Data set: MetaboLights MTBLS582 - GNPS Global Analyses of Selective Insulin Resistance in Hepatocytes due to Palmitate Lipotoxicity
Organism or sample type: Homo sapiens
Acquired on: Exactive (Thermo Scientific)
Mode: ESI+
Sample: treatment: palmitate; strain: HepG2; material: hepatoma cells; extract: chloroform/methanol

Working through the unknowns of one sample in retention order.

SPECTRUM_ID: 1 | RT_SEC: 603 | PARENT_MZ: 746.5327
	184.073;100 C5H15NO4P+
	384.326;48
	401.352;29
	198.089;14 C6H17NO4P+
	86.097;12 C5H12N+
	105.070;8 C8H9+
	665.603;7
	355.297;7
	131.085;5 C10H11+
	117.070;4
//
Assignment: Ion C40H77NO9P+, likely [M+H]+ of C40H76NO9P; structure open.

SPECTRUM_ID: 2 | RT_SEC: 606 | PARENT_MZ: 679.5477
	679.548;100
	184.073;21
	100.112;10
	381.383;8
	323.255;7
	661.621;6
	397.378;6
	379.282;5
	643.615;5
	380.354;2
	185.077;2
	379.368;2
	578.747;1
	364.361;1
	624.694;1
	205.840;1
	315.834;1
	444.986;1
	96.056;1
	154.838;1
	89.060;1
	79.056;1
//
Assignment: Low-mass fragments fit 100.112 C6H14N+, 96.056 C4H6N3+.

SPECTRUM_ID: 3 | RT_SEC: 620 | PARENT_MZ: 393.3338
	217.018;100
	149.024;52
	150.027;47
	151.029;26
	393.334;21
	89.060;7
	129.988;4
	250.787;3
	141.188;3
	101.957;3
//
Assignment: Low-mass fragments fit 149.024 C8H5O3+, 89.060 C4H9O2+.

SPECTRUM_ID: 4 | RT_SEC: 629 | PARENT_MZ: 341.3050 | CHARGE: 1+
	299.258;100
	97.102;90 C7H13+
	113.096;90 C7H13O+
	83.086;79 C6H11+
	95.086;77 C7H11+
	245.226;54
	111.117;53 C8H15+
	81.070;53 C6H9+
	85.102;51 C6H13+
	109.101;47 C8H13+
	263.236;43
	253.252;34
	123.117;28 C9H15+
	161.132;27
	135.117;27 C10H15+
	149.132;24
	163.147;22
	235.242;21
	121.101;21 C9H13+
	147.117;20 C11H15+ (C10H26O3 lost)
	133.101;18 C10H13+
	175.148;18 C13H19+ (C8H22O3 lost)
	125.133;17 C9H17+
	281.248;16 C18H33O2+ (C3H8O lost)
	119.086;15 C9H11+
	111.081;15 C7H11O+
	107.086;15 C8H11+
	179.143;15 C12H19O+ (C9H22O2 lost)
//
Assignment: Ion C21H41O3+, likely [M+H]+ of C21H40O3; structure open.

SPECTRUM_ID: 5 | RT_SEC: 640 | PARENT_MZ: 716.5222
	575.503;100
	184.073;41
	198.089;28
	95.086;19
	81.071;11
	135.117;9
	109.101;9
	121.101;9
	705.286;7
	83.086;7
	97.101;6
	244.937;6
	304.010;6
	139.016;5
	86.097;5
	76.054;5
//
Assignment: Composition C39H75NO8P+; not identified further.

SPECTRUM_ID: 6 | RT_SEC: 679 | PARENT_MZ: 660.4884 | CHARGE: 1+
	89.060;100 C4H9O2+
	133.086;46 C6H13O3+
	85.102;45 C6H13+
	177.112;13 C8H17O4+
	83.086;10 C6H11+
	262.921;9
	241.994;7
	112.988;7 C4HO4+
	82.941;6
//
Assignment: [M+NH4]+ of C32H66O12; a weak lead is CCCCCCCCCCOCCOCCOCCOCCOCCOCCOCCOCCOCCOCCOCCO or something close to it. Class: Organooxygen compounds.
Possible structures for C32H66O12 [M+NH4]+ (probability): CCCCCCCCCCOCCOCCOCCOCCOCCOCCOCCOCCOCCOCCOCCO: 0.35; other: 0.65

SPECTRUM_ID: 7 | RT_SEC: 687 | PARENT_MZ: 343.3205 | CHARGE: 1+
	247.242;100
	135.117;78 C10H15+
	97.102;71 C7H13+
	95.086;68 C7H11+
	265.252;67
	83.086;67 C6H11+
	85.102;62 C6H13+
	121.101;58 C9H13+
	149.132;56 C11H17+ (C10H26O3 lost)
	81.071;49 C6H9+
	163.148;45
	109.102;45 C8H13+
	139.111;43 C9H15O+
	107.086;43 C8H11+
	153.127;37 C10H17O+ (C11H26O2 lost)
	93.070;31 C7H9+
	125.096;31 C8H13O+
	167.143;29 C11H19O+ (C10H24O2 lost)
	105.034;29
	111.117;29 C8H15+
	97.065;29 C6H9O+
	177.163;28
	191.179;28
	163.075;23
	111.081;23 C7H11O+
	123.117;22 C9H15+
	195.174;19
	129.091;18 C7H13O2+
//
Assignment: Ion C21H43O3+, likely [M+H]+ of C21H42O3; structure open. Class: Fatty Acyls.

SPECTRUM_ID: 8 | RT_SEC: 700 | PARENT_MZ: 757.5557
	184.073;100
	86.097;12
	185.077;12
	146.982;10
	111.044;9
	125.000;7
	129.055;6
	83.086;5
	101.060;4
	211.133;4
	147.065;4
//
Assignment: Low-mass fragments fit 129.055 C6H9O3+, 111.044 C6H7O2+, 86.097 C5H12N+, 83.086 C6H11+.

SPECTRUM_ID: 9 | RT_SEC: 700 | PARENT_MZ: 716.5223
	575.503;100
	184.073;53 C5H15NO4P+
	83.086;24 C6H11+
	95.086;21 C7H11+
	81.070;21 C6H9+
	198.090;19 C6H17NO4P+
	109.101;9 C8H13+
	123.117;8 C9H15+
	410.352;8
	135.117;7 C10H15+
	337.922;6
	97.102;6 C7H13+
	295.813;6
	156.206;6
	312.768;5
	113.147;5
//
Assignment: Composition C39H75NO8P+; not identified further. Class: Glycerophospholipids.

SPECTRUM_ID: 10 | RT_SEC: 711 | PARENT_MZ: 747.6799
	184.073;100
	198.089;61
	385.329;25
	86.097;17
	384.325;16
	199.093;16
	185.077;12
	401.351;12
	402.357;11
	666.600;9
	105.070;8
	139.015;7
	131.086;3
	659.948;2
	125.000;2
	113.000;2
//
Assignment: Low-mass fragments fit 105.070 C8H9+, 86.097 C5H12N+.

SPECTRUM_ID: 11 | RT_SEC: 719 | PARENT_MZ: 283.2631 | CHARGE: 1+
	83.086;100 C6H11+
	97.102;86 C7H13+ (C11H22O2 lost)
	81.071;86 C6H9+
	95.086;80 C7H11+ (C11H24O2 lost)
	135.117;76 C10H15+ (C8H20O2 lost)
	149.132;69 C11H17+ (C7H18O2 lost)
	121.101;69 C9H13+ (C9H22O2 lost)
	85.102;56 C6H13+ (C12H22O2 lost)
	247.242;55
	107.086;55 C8H11+ (C10H24O2 lost)
	109.102;48 C8H13+ (C10H22O2 lost)
	163.148;45
	93.070;43 C7H9+ (C11H26O2 lost)
	111.117;40 C8H15+ (C10H20O2 lost)
	97.065;40 C6H9O+ (C12H26O lost)
	139.112;38 C9H15O+ (C9H20O lost)
	125.096;37 C8H13O+ (C10H22O lost)
	111.081;35 C7H11O+ (C11H24O lost)
	177.164;34
	153.127;28 C10H17O+ (C8H18O lost)
	123.117;26 C9H15+ (C9H20O2 lost)
	191.179;23
	265.252;23
	114.962;21
	167.143;20 C11H19O+ (C7H16O lost)
	79.055;16 C6H7+
	137.132;13 C10H17+ (C8H18O2 lost)
	115.076;11 C6H11O2+ (C12H24 lost)
//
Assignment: Ion C18H35O2+, likely [M+H]+ of C18H34O2; structure open. Class: Fatty Acyls.

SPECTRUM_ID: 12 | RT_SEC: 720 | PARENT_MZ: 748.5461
	184.073;100 C5H15NO4P+
	198.088;10 C10H14O4+•
	86.097;10 C5H12N+
	125.000;4 C2H6O4P+
	199.092;4
	385.330;2
	89.060;2
//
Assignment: Probably PC 32:1;O, C40H78NO9P, as [M+H]+.

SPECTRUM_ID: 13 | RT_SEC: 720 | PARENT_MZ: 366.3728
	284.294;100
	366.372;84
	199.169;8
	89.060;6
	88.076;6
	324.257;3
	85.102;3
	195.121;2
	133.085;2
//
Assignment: Composition C24H48NO+; not identified further.

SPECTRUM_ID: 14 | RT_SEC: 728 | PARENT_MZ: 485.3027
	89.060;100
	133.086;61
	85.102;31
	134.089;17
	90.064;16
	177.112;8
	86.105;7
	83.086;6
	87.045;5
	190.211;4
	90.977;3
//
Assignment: Low-mass fragments fit 89.060 C4H9O2+, 87.045 C4H7O2+, 85.102 C6H13+, 83.086 C6H11+.

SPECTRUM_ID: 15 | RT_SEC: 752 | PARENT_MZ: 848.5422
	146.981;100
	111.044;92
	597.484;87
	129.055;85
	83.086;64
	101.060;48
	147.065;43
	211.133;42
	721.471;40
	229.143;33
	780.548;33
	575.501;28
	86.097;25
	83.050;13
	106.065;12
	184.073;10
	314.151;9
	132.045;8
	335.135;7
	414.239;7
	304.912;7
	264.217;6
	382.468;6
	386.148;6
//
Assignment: Low-mass fragments fit 111.044 C6H7O2+, 106.065 C7H8N+, 101.060 C5H9O2+, 86.097 C5H12N+, 83.086 C6H11+, 83.050 C5H7O+.

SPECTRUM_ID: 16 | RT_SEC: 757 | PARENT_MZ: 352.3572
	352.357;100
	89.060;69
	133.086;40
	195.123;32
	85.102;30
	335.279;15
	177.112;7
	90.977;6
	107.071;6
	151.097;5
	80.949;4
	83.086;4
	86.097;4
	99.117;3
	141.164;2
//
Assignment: Low-mass fragments fit 107.071 C4H11O3+, 89.060 C4H9O2+, 86.097 C5H12N+, 85.102 C6H13+, 83.086 C6H11+.

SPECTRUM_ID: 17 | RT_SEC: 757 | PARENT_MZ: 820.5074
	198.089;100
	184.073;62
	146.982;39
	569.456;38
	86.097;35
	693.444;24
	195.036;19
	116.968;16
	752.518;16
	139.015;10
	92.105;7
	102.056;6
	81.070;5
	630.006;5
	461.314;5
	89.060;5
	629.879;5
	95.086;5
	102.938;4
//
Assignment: Low-mass fragments fit 102.056 C4H8NO2+, 86.097 C5H12N+, 81.070 C6H9+.

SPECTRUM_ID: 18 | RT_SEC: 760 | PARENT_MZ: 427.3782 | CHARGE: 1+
	203.128;100
	139.112;42 C9H15O+
	121.101;20 C9H13+
	85.102;12 C6H13+
	101.060;12 C5H9O2+
	129.055;11 C6H9O3+
	147.065;10 C6H11O4+
	111.045;6 C6H7O2+
	81.071;4
	97.102;3
	89.060;3
	185.118;3
	111.117;3
	167.105;3
	149.096;3
	157.121;2
	357.234;2
	133.086;2
//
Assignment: Ion C26H51O4+, likely [M+H]+ of C26H50O4; structure open. Class: Fatty Acyls.
Possible structures for C26H50O4 [M+H]+ (probability): bis (2ethylhexyl) sebacate, CCCCC(CC)COC(=O)CCCCCCCCC(=O)OCC(CC)CCCC: 0.30; Dioctyl sebacate, CCCCCCCCOC(=O)CCCCCCCCC(=O)OCCCCCCCC: 0.15; bis(6-methylheptyl) decanedioate, CC(C)CCCCCOC(=O)CCCCCCCCC(=O)OCCCCCC(C)C: 0.05; bis(2,2,4-trimethylpentyl) decanedioate, CC(C)CC(C)(C)COC(=O)CCCCCCCCC(=O)OCC(C)(C)CC(C)C: 0.03; other: 0.47

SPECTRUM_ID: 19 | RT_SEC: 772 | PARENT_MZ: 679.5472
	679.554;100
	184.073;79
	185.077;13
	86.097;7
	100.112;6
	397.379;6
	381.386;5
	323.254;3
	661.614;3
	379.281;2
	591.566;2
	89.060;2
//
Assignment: Low-mass fragments fit 100.112 C6H14N+, 86.097 C5H12N+.
